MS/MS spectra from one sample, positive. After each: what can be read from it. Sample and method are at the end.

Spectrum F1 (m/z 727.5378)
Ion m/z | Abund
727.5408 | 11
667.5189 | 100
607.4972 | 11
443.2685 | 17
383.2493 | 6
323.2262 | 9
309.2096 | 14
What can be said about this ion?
Losses from the precursor: C2H4O2 to 667.5189. Ranked ion formulas (unconfirmed): C40H76N2O7P+ 0.28. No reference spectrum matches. RT = 3.2 min

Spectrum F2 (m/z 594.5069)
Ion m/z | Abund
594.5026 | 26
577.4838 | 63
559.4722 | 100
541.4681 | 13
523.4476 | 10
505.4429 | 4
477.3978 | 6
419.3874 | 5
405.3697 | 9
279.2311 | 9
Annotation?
Likely formula C36H64O5 ([M+NH4]+, ion C36H68NO5+). Confidence 0.86. RT = 3.2 min.
Peak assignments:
- 577.4838: C36H65O5+ (loss of NH3)
- 559.4722: C36H63O4+ (loss of H2O + NH3)
- 505.4429: C36H57O+ (loss of H11NO4)
- 419.3874: C28H51O2+
- 279.2311: C18H31O2+

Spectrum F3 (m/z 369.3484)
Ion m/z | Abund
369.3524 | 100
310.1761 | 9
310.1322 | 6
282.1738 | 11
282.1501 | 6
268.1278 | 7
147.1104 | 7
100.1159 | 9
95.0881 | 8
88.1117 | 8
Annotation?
By mass alone: 88.1117 C5H14N+. No confident formula. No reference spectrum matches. RT = 3.0 min

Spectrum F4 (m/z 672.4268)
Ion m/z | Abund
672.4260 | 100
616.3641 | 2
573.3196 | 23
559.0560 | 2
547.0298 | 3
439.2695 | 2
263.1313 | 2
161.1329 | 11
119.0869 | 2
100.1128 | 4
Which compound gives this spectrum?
Losses from the precursor: C4H8 to 616.3641. By mass alone: 161.1329 C12H17+, 100.1128 C6H14N+. No confident formula. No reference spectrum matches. RT = 3.1 min

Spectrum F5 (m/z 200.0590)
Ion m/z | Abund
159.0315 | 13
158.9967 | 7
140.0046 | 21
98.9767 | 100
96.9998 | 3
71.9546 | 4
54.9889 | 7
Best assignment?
Probably not a sample metabolite as such: calcium adduct ion, CaC7H14NO3+. Confidence 0.58. RT = 3.1 min

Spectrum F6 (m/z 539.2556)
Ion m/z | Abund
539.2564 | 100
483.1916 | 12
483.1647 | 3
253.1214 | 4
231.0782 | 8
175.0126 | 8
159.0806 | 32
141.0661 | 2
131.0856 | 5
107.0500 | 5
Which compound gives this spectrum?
Losses from the precursor: C4H8 to 483.1916. By mass alone: 131.0856 C10H11+, 107.0500 C7H7O+. No confident formula. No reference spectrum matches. RT = 2.9 min

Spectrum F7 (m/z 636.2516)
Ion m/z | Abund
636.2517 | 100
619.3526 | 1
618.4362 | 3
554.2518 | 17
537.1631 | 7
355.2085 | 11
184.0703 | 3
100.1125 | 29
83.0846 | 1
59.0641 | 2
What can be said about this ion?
By mass alone: 100.1125 C6H14N+, 83.0846 C6H11+. No confident formula. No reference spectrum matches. RT = 3.0 min

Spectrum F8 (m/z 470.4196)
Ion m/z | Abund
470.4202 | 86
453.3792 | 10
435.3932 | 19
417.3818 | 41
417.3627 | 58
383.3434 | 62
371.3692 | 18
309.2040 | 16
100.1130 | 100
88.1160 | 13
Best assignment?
Best ion formula, uncertain: C28H56NO4+. RT = 3.0 min

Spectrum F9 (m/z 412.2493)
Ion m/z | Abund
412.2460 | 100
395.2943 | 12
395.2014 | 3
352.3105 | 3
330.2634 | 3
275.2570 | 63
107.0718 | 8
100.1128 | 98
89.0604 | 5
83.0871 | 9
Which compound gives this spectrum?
By mass alone: 100.1128 C6H14N+, 89.0604 C4H9O2+. No confident formula. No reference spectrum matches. RT = 3.1 min

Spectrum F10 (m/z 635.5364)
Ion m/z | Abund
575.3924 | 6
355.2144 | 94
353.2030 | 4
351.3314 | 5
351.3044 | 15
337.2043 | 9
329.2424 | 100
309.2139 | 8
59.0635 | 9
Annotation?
Best ion formula, uncertain: C38H71N2O5+. Another ion of the same compound would help confirm this. RT = 3.1 min

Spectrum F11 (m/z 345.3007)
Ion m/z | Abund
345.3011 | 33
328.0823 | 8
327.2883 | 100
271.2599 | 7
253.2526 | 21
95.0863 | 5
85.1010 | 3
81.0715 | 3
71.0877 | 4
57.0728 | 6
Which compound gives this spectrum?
A weak lead: MG 17:0, C20H40O4, [M+H]+. Confidence 0.62. RT = 3.1 min.
Peak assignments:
- 345.3011: C20H41O4+ precursor
- 327.2883: C20H39O3+ (loss of H2O)
- 253.2526: C17H33O+ (loss of C3H8O3)
- 95.0863: C7H11+

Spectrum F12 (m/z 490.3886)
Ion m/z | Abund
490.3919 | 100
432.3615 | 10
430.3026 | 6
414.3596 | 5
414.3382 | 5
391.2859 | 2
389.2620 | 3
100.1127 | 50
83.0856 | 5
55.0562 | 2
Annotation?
Likely formula C30H51NO4 ([M+H]+, ion C30H52NO4+). Confidence 0.83. RT = 3.1 min.
Peak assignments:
- 490.3919: C30H52NO4+ precursor
- 432.3615: C28H48O3+•
- 414.3596: C24H48NO4+ (loss of C6H4)
- 414.3382: C27H44NO2+ (loss of C3H8O2)
- 391.2859: C24H39O4+ (loss of C6H13N)
- 100.1127: C6H14N+
- 83.0856: C6H11+

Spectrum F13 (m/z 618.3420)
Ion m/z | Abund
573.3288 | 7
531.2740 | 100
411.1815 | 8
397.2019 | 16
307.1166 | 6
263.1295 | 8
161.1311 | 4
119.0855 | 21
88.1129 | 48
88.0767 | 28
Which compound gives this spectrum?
By mass alone: 119.0855 C9H11+, 88.1129 C5H14N+, 88.0767 C4H10NO+. No confident formula. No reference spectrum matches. RT = 3.0 min

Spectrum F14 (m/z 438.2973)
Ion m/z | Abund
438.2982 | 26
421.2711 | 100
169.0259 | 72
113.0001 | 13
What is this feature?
Losses from the precursor: NH3 to 421.2711. Ranked ion formulas (unconfirmed): C21H45NO6P+ 0.82; C26H41NNaO3+ 0.09. Assuming C21H45NO6P+: fragments: 421.2711 C21H42O6P+, 169.0259 C4H10O5P+, 113.0001 CH6O4P+. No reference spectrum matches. RT = 3.3 min

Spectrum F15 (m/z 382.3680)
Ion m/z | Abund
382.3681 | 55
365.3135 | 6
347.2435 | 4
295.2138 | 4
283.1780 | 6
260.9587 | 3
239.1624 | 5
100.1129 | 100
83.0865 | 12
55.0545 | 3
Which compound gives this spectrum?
Best ion formula, uncertain: C24H48NO2+. A better scan would help confirm this. Confidence 0.73. RT = 3.0 min.
Peak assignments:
- 382.3681: C24H48NO2+ precursor
- 100.1129: C6H14N+
- 83.0865: C6H11+

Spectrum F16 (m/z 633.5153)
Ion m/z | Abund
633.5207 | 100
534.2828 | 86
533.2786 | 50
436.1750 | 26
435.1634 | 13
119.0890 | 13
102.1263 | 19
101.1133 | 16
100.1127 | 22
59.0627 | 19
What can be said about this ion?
By mass alone: 100.1127 C6H14N+. No confident formula. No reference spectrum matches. RT = 2.9 min

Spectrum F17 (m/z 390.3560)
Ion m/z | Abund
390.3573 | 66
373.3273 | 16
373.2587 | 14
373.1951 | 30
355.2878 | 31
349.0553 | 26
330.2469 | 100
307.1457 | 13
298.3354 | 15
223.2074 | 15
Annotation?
No confident formula. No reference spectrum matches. RT = 3.1 min

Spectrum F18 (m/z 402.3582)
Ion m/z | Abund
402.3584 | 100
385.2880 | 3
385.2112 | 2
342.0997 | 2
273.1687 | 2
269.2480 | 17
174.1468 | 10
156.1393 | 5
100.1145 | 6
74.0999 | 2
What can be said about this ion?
Best ion formula, uncertain: C23H48NO4+. A better scan would help confirm this. RT = 3.1 min

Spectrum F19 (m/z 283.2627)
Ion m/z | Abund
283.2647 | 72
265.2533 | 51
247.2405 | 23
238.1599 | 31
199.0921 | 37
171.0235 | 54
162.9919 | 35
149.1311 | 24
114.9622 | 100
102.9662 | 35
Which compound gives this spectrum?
Losses from the precursor: H2O to 265.2533, 2 H2O to 247.2405. No confident formula. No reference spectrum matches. RT = 3.1 min

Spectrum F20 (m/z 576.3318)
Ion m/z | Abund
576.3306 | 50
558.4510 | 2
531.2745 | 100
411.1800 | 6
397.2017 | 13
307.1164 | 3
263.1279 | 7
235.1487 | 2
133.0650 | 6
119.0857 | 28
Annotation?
Losses from the precursor: C2H7N to 531.2745. By mass alone: 119.0857 C9H11+. Ranked ion formulas (unconfirmed): C35H46NO6+ 0.19; C28H51NO9P+ 0.09. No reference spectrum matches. RT = 3.0 min

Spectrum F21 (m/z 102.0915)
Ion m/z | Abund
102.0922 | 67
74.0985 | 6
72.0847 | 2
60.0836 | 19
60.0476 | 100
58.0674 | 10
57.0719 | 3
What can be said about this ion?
Best ion formula, uncertain: C5H12NO+. RT = 2.9 min

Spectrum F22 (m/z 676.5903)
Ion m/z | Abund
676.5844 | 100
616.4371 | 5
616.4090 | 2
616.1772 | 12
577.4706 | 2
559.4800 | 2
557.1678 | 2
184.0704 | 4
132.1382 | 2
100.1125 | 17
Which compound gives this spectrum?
By mass alone: 132.1382 C7H18NO+, 100.1125 C6H14N+. No confident formula. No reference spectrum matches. RT = 3.0 min

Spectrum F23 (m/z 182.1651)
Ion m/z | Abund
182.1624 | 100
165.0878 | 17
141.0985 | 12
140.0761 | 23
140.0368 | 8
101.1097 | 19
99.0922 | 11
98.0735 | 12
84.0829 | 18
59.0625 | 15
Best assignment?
By mass alone: 99.0922 C5H11N2+. No confident formula. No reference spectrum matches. RT = 2.9 min

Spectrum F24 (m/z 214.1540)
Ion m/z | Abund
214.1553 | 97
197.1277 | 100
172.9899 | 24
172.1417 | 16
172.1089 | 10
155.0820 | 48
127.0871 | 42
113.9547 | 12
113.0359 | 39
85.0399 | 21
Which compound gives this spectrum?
Best ion formula, uncertain: C10H20N3O2+. A better scan would help confirm this. Confidence 0.80. RT = 2.9 min.
Peak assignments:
- 214.1553: C10H20N3O2+ precursor
- 197.1277: C10H17N2O2+ (loss of NH3)
- 172.1089: C7H14N3O2+ (loss of C3H6)
- 155.0820: C7H11N2O2+ (loss of C3H9N)
- 127.0871: C6H11N2O+ (loss of C4H9NO)
- 85.0399: C3H5N2O+

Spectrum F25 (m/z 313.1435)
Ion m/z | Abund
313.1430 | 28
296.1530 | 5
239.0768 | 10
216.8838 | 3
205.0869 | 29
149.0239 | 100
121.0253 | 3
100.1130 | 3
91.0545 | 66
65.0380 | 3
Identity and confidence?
Likely Benzyl butyl phthalate, CCCCOC(=O)c1ccccc1C(=O)OCc1ccccc1 or a close isomer (C19H20O4, [M+H]+). Likely class: Benzene and substituted derivatives. Confidence 0.81. RT = 3.0 min.
Peak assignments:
- 313.1430: C19H21O4+ precursor
- 205.0869: C12H13O3+
- 149.0239: C8H5O3+
- 91.0545: C7H7+
Possible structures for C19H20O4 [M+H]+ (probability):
- 0.45 Benzyl butyl phthalate, CCCCOC(=O)c1ccccc1C(=O)OCc1ccccc1
- 0.55 something else

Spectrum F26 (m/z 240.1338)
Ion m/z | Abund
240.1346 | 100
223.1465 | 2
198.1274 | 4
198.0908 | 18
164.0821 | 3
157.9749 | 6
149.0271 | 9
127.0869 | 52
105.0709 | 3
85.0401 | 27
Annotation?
By mass alone: 105.0709 C8H9+, 85.0401 C3H5N2O+. No confident formula. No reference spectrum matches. RT = 2.9 min

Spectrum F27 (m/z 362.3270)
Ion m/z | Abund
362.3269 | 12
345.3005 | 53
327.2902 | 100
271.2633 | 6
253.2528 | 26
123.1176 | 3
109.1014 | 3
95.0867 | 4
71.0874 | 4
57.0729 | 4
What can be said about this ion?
Probably MG 17:0, C20H40O4, as [M+NH4]+. Confidence 0.83. RT = 3.1 min.
Peak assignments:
- 362.3269: C20H44NO4+ precursor
- 345.3005: C20H41O4+ (loss of NH3)
- 327.2902: C20H39O3+ (loss of H2O + NH3)
- 271.2633: C17H35O2+ (loss of C3H9NO2)
- 253.2528: C17H33O+
- 95.0867: C7H11+

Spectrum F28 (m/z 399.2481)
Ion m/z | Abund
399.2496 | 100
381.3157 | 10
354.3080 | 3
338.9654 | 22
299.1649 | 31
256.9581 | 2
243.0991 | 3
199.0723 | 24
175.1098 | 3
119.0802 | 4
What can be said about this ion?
Likely Tri(butoxyethyl)phosphate, CCCCOCCOP(=O)(OCCOCCCC)OCCOCCCC (C18H39O7P, [M+H]+). RT = 3.0 min

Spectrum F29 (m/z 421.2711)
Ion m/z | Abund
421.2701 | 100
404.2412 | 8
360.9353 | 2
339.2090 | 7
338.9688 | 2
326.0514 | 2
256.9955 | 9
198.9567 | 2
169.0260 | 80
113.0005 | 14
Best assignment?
Ranked ion formulas (unconfirmed): C21H42O6P+ 0.50. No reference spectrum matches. RT = 3.3 min

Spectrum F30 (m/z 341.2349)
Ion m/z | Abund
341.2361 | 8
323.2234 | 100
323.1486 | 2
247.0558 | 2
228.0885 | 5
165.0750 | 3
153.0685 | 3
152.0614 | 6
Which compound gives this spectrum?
Probably not a sample metabolite as such: calcium adduct ion, CaC18H37O3+. Confidence 0.53. RT = 3.1 min

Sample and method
Species: Homo sapiens
Study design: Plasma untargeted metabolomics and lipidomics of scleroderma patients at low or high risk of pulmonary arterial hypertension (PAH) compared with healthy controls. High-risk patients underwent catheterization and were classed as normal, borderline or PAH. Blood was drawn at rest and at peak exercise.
Run details: material: plasma; treatment: peak exercise; method: reversed-phase LC-MS, positive mode, QTOF; clinical group: scleroderma, high risk, borderline pulmonary pressures
Dataset: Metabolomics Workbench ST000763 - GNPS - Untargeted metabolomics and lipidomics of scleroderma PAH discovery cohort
